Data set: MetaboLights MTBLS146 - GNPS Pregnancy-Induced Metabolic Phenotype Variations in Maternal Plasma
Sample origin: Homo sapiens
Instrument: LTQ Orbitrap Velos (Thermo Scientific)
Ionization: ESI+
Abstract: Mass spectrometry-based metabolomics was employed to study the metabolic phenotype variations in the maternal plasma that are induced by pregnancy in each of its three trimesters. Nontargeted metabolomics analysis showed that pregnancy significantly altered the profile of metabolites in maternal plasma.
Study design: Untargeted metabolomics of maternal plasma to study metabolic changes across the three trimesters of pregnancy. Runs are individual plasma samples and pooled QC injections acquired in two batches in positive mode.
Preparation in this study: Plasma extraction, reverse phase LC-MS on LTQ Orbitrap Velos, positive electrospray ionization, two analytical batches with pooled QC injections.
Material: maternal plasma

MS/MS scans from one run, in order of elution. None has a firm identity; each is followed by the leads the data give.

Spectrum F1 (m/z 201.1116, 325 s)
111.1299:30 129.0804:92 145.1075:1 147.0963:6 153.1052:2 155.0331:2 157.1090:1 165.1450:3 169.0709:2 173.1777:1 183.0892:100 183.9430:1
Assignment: Tentative composition C10H17O4+. This scan alone may not settle the call. Some main peaks are unassigned, so the spectrum may be mixed.

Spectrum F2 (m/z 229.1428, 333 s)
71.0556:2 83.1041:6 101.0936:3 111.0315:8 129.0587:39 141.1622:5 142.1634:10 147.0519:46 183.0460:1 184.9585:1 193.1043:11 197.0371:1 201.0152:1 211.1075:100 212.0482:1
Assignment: Tentative composition C12H21O4+. This scan alone may not settle the call. Some main peaks are unassigned, so the spectrum may be mixed.

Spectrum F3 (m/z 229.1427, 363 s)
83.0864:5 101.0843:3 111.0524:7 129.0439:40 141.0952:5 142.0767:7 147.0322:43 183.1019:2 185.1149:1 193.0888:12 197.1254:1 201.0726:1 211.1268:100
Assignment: Tentative composition C12H21O4+. This scan alone may not settle the call. Some main peaks are unassigned, so the spectrum may be mixed.

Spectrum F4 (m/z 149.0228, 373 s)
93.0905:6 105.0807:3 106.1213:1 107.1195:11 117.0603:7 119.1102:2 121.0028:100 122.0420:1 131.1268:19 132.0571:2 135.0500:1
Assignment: Tentative composition C8H5O3+. This scan alone may not settle the call. Some main peaks are unassigned, so the spectrum may be mixed.

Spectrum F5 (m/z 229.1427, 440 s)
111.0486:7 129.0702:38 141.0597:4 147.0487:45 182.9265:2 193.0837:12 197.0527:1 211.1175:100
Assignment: Tentative composition C12H21O4+. This scan alone may not settle the call. Some main peaks are unassigned, so the spectrum may be mixed.

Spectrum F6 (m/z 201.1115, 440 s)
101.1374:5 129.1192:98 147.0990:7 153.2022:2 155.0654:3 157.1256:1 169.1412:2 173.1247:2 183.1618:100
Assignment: Tentative composition C10H17O4+. This scan alone may not settle the call. Some main peaks are unassigned, so the spectrum may be mixed.

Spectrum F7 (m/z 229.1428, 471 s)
71.0568:2 101.1298:3 111.0946:7 129.0658:39 142.1876:2 145.0440:1 147.0663:50[C6H11O4+ (loss of C6H10)] 170.1285:1 183.0884:1 185.2264:2 187.1491:2 193.1023:12 197.0032:1 199.1248:1 201.1980:1 211.1319:100[C12H19O3+ (loss of H2O)]
Assignment: Tentative composition C12H21O4+. This scan alone may not settle the call.

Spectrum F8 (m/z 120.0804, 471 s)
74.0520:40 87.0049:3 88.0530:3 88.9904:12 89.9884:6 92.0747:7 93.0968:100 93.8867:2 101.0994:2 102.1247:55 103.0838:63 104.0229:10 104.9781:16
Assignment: Tentative composition C8H10N+. This scan alone may not settle the call. Some main peaks are unassigned, so the spectrum may be mixed.
